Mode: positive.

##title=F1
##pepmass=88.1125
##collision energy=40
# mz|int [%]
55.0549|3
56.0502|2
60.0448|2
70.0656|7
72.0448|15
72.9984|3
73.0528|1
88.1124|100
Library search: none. No formula scored well. RT 357 s.

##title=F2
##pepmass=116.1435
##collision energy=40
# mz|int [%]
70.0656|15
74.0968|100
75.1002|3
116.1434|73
C7H18N+; most likely C7H17N as [M+H]+. No structure assigned. Likely class: Organonitrogen compounds. (p = 0.89). RT 357 s.
Possible structures for C7H17N [M+H]+ (probability): Butylisopropylamine, CCCCNC(C)C: 17% | methanidyl(dipropyl)azanium, [CH2-][NH+](CCC)CCC: 3% | other: 80%
Peak formulas, by exact mass: 116.1434 C7H18N+ (precursor) | 74.0968 C4H12N+ (loss of C3H6)

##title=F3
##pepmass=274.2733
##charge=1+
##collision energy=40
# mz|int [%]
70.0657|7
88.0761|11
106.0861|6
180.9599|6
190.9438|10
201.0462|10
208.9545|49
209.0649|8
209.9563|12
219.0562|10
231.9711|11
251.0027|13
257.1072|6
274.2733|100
Best ion formula, uncertain: C16H36NO2+. The spectrum may be mixed. RT 358 s.

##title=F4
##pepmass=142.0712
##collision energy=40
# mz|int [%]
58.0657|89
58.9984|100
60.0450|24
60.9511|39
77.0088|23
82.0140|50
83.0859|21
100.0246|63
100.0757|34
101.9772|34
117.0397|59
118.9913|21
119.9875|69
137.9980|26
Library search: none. No formula scored well. Losses from the precursor: C3H6 to 100.0246. RT 356 s.

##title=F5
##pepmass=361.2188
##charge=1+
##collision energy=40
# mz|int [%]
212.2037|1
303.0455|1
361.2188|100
Composition C16H34NaO7+; not identified further. This ion alone may not settle the call. RT 357 s.

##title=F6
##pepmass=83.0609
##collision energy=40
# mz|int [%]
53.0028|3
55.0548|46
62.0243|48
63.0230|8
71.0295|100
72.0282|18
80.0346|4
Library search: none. No formula scored well. Small ions: 55.0548 C4H7+. The spectrum may be mixed. RT 356 s.

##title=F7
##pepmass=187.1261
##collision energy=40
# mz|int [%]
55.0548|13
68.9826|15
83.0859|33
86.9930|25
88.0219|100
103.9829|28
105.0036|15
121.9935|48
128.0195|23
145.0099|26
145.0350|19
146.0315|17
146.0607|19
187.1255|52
Best ion formula, uncertain: C9H19N2S+. This spectrum alone may not be enough to confirm it. Much of the strong signal is not assigned to this ion. RT 356 s.

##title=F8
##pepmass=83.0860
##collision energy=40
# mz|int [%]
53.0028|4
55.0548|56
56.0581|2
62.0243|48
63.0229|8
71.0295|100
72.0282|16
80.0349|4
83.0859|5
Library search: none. No formula scored well. Losses from the precursor: C2H4 to 55.0548. Small ions: 55.0548 C4H7+. The spectrum may be mixed. RT 358 s.

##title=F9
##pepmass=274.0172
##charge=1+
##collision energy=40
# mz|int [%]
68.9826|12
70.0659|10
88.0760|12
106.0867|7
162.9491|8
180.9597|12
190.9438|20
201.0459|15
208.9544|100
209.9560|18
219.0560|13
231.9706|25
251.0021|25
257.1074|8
Reads as inorganic or metal-containing ion. (p = 0.80). RT 356 s.

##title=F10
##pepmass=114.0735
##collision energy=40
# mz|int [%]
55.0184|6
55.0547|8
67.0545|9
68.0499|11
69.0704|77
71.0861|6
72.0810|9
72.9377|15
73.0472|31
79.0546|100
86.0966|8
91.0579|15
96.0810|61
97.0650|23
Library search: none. No formula scored well. The spectrum may be mixed. RT 357 s.

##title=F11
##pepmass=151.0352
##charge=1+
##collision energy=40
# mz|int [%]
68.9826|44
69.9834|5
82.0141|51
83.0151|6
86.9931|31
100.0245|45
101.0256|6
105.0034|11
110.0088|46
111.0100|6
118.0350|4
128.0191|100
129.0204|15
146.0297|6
Reads as magnesium adduct ion (MgC5H7N2O2+). (p = 0.79). RT 357 s.

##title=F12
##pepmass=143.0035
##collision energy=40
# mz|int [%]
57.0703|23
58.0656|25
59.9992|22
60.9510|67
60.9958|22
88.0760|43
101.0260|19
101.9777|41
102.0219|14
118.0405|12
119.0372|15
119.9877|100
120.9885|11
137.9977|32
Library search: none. No formula scored well. The spectrum may be mixed. RT 357 s.

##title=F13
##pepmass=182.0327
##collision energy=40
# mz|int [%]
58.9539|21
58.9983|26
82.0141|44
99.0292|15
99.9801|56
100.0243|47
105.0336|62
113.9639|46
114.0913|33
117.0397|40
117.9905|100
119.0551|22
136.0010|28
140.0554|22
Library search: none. No formula scored well. RT 358 s.

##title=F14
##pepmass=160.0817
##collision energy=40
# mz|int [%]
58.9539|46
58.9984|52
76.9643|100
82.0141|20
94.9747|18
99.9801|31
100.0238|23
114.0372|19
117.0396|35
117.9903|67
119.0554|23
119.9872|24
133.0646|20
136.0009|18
Reads as magnesium adduct ion (MgC5H14NO3+). (p = 0.57) The spectrum may be mixed. RT 356 s.

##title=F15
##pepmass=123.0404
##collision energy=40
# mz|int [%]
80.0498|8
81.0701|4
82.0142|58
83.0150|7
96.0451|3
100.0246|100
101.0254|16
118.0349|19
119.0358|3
Reads as magnesium adduct ion (MgC4H7N2O+). (p = 0.75). RT 358 s.

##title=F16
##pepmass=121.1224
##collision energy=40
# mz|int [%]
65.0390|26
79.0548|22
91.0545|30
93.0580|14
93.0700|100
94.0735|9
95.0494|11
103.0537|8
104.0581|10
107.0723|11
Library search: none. No formula scored well. RT 358 s.

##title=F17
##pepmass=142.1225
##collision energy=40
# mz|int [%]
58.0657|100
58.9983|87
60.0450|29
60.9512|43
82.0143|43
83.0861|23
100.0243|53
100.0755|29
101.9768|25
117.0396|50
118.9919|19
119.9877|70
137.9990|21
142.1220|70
Composition C8H16NO+; not identified further. A better scan would help confirm this. Much of the strong signal is not assigned to this ion. The spectrum may be mixed. RT 358 s.

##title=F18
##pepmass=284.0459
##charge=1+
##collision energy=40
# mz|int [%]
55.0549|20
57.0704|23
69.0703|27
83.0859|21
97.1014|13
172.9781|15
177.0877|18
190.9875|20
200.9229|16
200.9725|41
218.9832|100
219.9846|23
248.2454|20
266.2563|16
Reads as inorganic or metal-containing ion. A better scan would help confirm this. (p = 0.78) The spectrum may be mixed. RT 357 s.

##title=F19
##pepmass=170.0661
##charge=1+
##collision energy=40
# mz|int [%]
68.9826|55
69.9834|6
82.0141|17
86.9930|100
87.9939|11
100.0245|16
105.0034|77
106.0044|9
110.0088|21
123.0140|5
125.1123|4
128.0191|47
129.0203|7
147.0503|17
Reads as magnesium adduct ion (MgC6H12NO3+). (p = 0.86). RT 356 s.

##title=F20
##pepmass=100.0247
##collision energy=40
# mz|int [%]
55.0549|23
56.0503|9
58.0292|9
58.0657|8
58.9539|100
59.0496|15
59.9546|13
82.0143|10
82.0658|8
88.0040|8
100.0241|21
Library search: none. No formula scored well. Losses from the precursor: H2O to 82.0143. RT 357 s.

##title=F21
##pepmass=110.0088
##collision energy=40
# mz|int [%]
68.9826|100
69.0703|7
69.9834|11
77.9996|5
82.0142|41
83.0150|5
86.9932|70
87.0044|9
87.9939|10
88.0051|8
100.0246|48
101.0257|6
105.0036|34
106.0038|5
Reads as magnesium adduct ion (MgC3H4NO2+). (p = 0.88). RT 358 s.

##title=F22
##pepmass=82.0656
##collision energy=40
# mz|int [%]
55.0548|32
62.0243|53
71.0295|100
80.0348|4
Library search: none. No formula scored well. Losses from the precursor: HCN to 55.0548. Small ions: 55.0548 C4H7+. The spectrum may be mixed. RT 356 s.

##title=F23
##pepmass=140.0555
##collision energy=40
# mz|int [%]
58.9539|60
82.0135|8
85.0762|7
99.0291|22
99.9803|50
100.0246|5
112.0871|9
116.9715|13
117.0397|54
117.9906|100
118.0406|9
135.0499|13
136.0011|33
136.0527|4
Reads as magnesium adduct ion (MgC5H10NO2+). (p = 0.67). RT 358 s.

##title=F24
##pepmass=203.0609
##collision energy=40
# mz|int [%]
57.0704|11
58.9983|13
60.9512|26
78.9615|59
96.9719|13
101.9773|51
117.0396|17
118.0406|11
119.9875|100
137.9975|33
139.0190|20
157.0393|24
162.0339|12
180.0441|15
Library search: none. No formula scored well. RT 357 s.

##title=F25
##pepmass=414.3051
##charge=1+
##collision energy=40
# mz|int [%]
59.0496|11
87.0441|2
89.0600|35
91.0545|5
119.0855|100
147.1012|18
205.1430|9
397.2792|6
C19H44NO8+; most likely C19H40O8 as [M+NH4]+. No structure assigned. (p = 0.77). RT 358 s.
Peak formulas, by exact mass: 397.2792 C19H41O8+ (loss of NH3) | 205.1430 C10H21O4+ | 147.1012 C7H15O3+ | 119.0855 C9H11+ | 91.0545 C7H7+ | 89.0600 C4H9O2+ | 59.0496 C3H7O+

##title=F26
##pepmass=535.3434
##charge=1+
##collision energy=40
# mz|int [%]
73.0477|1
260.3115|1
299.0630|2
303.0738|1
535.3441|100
Reads as siloxane background ion. A better scan would help confirm this. (p = 0.93). RT 357 s.

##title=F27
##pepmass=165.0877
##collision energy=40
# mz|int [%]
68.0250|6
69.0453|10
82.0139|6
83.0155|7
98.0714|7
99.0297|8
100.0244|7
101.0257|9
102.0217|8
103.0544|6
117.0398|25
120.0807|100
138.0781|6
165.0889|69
Reads as magnesium adduct ion (MgC7H13N2O+). A better scan would help confirm this. (p = 0.72). RT 358 s.

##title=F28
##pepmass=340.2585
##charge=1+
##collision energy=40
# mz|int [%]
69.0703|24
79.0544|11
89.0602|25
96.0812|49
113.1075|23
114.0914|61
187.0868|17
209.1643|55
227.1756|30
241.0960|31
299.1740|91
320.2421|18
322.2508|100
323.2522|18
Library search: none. No formula scored well. Small ions: 114.0914 C6H12NO+, 113.1075 C6H13N2+, 96.0812 C6H10N+, 89.0602 C4H9O2+, 79.0544 C6H7+, 69.0703 C5H9+. Often a marker: 89.0602 (polyethylene glycol unit); isomers are possible. RT 357 s.

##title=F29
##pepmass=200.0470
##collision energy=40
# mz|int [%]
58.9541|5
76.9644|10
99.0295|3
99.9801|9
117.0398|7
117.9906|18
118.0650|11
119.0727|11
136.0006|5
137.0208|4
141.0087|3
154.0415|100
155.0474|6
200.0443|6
Tentatively Fenclonine, NC(Cc1ccc(Cl)cc1)C(=O)O (C9H10ClNO2, [M+H]+). (p = 0.54). RT 357 s.
Possible structures for C9H10ClNO2 [M+H]+ (probability): Fenclonine, NC(Cc1ccc(Cl)cc1)C(=O)O: 54% | 2-Chloro-phenylalanine, NC(Cc1ccccc1Cl)C(=O)O: 7% | 3-chloro-phenylalanine, NC(Cc1cccc(Cl)c1)C(=O)O: 5% | other: 34%
Peak formulas, by exact mass: 154.0415 C8H9ClN+ (loss of CH2O2) | 119.0727 C8H9N+• | 118.0650 C8H8N+ (loss of CH3ClO2)

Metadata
Sample origin: Homo sapiens
Mass spectrometer: Thermo Orbitrap Exploris 120
Sample: method: positive ion mode, C18; material: whole blood; chromatography: Reversed phase; ACQUITY UPLC BEH C18 (100 x 2.1mm,1.7um)
Study: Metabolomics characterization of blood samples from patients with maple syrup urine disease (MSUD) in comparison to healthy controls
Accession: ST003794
